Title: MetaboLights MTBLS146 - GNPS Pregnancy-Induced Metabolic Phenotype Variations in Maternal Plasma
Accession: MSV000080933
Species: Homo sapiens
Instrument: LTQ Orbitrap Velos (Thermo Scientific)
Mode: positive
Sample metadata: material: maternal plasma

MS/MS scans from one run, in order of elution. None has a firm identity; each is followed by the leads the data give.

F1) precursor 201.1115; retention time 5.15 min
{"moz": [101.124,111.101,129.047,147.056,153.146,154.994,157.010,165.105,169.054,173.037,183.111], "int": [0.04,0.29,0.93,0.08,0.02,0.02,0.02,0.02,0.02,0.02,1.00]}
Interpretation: Tentative composition C10H17O4+. This scan alone may not settle the call. Some main peaks are unassigned, so the spectrum may be mixed.

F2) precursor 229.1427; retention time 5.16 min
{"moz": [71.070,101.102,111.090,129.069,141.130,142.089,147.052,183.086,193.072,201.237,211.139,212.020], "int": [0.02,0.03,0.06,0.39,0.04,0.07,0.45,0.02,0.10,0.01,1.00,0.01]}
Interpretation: Ion formula C12H21O4+; adduct and structure open. This scan alone may not settle the call. Some main peaks are unassigned, so the spectrum may be mixed.

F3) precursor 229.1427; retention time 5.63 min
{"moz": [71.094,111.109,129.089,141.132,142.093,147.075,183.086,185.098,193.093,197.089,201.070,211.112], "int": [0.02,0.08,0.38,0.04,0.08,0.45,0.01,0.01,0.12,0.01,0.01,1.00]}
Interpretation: Tentative composition C12H21O4+. This scan alone may not settle the call. Some main peaks are unassigned, so the spectrum may be mixed.
